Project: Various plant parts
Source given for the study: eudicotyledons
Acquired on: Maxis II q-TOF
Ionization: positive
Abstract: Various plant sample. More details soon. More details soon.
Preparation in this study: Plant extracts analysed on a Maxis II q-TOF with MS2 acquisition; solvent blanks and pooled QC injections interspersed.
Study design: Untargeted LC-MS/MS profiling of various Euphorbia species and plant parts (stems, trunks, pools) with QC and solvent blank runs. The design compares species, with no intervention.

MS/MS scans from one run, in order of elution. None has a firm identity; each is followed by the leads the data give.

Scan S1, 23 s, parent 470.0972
105.033 / 91 C7H5O+
179.070 / 142 C10H11O3+
197.081 / 999 C10H13O4+
198.084 / 128
355.101 / 90
373.112 / 227 C16H21O10+ (H3NO3S lost)
374.114 / 47
390.139 / 116 C16H24NO10+ (SO3 lost)
Result: Ion C16H24NO13S+, likely [M+NH4]+ of C16H20O13S; structure open. Likely class: Organooxygen compounds. Confidence 0.87.

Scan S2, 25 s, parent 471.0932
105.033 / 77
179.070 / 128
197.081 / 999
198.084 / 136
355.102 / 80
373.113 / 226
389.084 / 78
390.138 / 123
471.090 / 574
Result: Formula: undetermined. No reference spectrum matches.

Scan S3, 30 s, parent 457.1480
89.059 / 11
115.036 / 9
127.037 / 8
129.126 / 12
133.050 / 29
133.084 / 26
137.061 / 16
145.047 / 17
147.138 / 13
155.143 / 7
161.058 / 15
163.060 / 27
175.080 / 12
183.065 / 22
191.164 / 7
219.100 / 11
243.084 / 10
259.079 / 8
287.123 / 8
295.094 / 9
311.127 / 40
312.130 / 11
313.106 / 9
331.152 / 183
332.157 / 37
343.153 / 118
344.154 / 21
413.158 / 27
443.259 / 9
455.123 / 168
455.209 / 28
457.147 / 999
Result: Losses from the precursor: CO2 to 413.158. Low-mass fragments fit 147.138 C8H19O2+, 89.059 C4H9O2+. Formula: undetermined. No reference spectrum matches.

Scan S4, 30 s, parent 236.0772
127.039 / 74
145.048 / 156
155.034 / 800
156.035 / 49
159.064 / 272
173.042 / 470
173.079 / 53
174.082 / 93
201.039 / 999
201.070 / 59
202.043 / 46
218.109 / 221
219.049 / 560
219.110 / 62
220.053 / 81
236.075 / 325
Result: Losses from the precursor: H2O + NH3 to 201.039. Low-mass fragments fit 127.039 C6H7O3+. Formula: undetermined. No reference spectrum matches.

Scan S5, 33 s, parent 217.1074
83.049 / 70 C5H7O+ (C5H10O4 lost)
89.059 / 41 C4H9O2+ (C6H8O3 lost)
111.044 / 278 C6H7O2+ (C4H10O3 lost)
129.053 / 98
155.070 / 499 C8H11O3+ (C2H6O2 lost)
156.073 / 69
172.132 / 111
173.080 / 820 C8H13O4+ (C2H4O lost)
174.080 / 40
181.118 / 36
183.101 / 64
199.096 / 56 C10H15O4+ (H2O lost)
199.142 / 169
200.151 / 46
217.107 / 999 precursor
Result: [M+H]+ of C10H16O5; best candidate, uncertain: Lactone G (AA-DEG), O=C1CCCCC(=O)OCCOCCO1. Confidence 0.60.
Structure candidates for C10H16O5 [M+H]+, most likely first: Lactone G (AA-DEG), O=C1CCCCC(=O)OCCOCCO1 (60%); something else (40%)

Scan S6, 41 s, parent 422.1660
85.028 / 54 C4H5O2+
87.046 / 114
97.028 / 109 C5H5O2+
115.038 / 488 C5H7O3+
127.039 / 67 C6H7O3+
133.049 / 999 C5H9O4+
134.052 / 49
145.050 / 114 C6H9O4+
150.075 / 191 C5H12NO4+
163.060 / 48 C6H11O5+
259.081 / 167 C11H15O7+ (C6H13NO4 lost)
295.103 / 139 C11H19O9+ (C6H9NO2 lost)
Result: Tentatively OCC1(O)COC(OCC2OC(Oc3ccc(O)cc3)C(O)C(O)C2O)C1O or a related isomer (C17H24O11, [M+NH4]+). Likely class: Organooxygen compounds. Confidence 0.52.
Structure candidates for C17H24O11 [M+NH4]+, most likely first: OCC1(O)COC(OCC2OC(Oc3ccc(O)cc3)C(O)C(O)C2O)C1O (21%); OCC1(O)COC(OCC2OC(Oc3ccccc3O)C(O)C(O)C2O)C1O (4%); OCC1OC(Oc2ccc(O)cc2)C(OC2OCC(O)(CO)C2O)C(O)C1O (3%); something else (72%)

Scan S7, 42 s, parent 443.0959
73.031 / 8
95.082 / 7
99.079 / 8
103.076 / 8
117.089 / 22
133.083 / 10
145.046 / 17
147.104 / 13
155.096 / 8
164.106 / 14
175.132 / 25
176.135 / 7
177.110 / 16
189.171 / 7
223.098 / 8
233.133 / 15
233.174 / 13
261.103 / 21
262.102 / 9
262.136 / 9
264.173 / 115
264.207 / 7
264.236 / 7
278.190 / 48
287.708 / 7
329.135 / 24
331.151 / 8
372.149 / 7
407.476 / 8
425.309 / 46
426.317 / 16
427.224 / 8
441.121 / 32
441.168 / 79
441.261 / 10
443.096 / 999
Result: Best ion formula, uncertain: C17H24KO11+. This ion alone may not settle the call.

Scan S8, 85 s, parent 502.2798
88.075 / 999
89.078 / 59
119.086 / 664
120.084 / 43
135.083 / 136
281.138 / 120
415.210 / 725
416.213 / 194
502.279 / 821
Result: Low-mass fragments fit 119.086 C9H11+, 88.075 C4H10NO+. Formula: undetermined. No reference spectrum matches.

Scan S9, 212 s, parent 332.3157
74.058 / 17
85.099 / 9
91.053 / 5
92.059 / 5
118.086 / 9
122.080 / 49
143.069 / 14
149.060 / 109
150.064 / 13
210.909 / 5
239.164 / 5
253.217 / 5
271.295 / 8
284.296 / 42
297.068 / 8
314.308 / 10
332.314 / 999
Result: Candidate ion formulas, none certain: C19H42NO3+, score 0.81. Under C19H42NO3+: main product ions: 284.296 C18H38NO+, 122.080 C4H12NO3+, 118.086 C5H12NO2+. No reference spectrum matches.

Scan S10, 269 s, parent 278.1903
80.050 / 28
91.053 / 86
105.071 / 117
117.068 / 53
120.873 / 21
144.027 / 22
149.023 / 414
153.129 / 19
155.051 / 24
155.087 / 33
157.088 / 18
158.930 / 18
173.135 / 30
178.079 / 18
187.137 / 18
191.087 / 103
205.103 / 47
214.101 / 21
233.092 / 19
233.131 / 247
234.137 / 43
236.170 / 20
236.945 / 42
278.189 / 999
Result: Composition C20H24N+; not identified further.

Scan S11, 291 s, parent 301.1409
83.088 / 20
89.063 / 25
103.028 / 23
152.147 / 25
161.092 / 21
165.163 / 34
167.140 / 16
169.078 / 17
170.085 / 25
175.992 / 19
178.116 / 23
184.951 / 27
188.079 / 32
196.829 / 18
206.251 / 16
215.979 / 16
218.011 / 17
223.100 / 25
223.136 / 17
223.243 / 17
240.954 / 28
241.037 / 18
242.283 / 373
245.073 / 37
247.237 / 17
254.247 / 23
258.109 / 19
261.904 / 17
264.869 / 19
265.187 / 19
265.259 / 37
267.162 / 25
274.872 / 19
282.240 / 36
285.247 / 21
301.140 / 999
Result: Composition C16H22NaO4+; not identified further. This ion alone may not settle the call.

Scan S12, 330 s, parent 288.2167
81.032 / 44
99.044 / 999 C5H7O2+ (C10H23NO2 lost)
100.048 / 89
159.063 / 60
198.113 / 57
211.169 / 72 C13H23O2+ (C2H7NO2 lost)
271.192 / 42
Result: Best ion formula, uncertain: C15H30NO4+. The call may need more than this one scan. Confidence 0.61.

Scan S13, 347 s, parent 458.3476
89.060 / 92
133.085 / 260
165.090 / 145 C10H13O2+
177.110 / 76
191.178 / 94
203.178 / 56 C15H23+
209.118 / 126 C12H17O3+
219.178 / 48
233.190 / 93 C16H25O+
247.198 / 43
291.230 / 87
315.179 / 932 C16H27O6+ (C9H21N lost)
316.185 / 144
335.263 / 54
423.361 / 181
424.371 / 57
441.320 / 999 C25H45O6+ (NH3 lost)
441.366 / 91
442.322 / 272
442.367 / 41
443.320 / 49
458.348 / 405 precursor
Result: Tentatively CCCCCCC(C)(C)c1ccc(OCCOCCOCCOCCOCCO)cc1 or a related isomer (C25H44O6, [M+NH4]+). Likely class: Benzene and substituted derivatives. Confidence 0.52.
Structure candidates for C25H44O6 [M+NH4]+, most likely first: CCCCCCC(C)(C)c1ccc(OCCOCCOCCOCCOCCO)cc1 (30%); CCCCCCCCCc1ccc(OCCOCCOCCOCCOCCO)cc1 (6%); CCC(C)CCC(CC)c1ccc(OCCOCCOCCOCCOCCO)cc1 (4%); CCCCCC(C)(CC)c1ccc(OCCOCCOCCOCCOCCO)cc1 (4%); something else (56%)

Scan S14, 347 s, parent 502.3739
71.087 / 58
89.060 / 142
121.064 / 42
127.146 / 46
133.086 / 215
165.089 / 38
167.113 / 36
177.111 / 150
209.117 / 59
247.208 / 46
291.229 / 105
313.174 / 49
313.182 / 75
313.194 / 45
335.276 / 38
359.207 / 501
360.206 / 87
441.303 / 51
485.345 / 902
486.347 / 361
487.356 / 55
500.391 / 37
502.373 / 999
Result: Losses from the precursor: NH3 to 485.345. Low-mass fragments fit 89.060 C4H9O2+. Possible markers: 89.060 (polyethylene glycol unit). Formula: undetermined. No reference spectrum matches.

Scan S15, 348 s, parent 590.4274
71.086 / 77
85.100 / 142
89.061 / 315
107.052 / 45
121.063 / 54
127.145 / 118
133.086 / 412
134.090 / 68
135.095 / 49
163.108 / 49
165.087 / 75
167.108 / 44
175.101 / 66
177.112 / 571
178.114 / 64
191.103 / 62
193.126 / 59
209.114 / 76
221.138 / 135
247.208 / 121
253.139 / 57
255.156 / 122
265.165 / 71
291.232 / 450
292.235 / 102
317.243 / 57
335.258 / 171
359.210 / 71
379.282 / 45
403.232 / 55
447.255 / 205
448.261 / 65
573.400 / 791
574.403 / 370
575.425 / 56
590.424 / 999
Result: Losses from the precursor: NH3 to 573.400. Low-mass fragments fit 85.100 C6H13+, 71.086 C5H11+. Formula: undetermined. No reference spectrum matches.
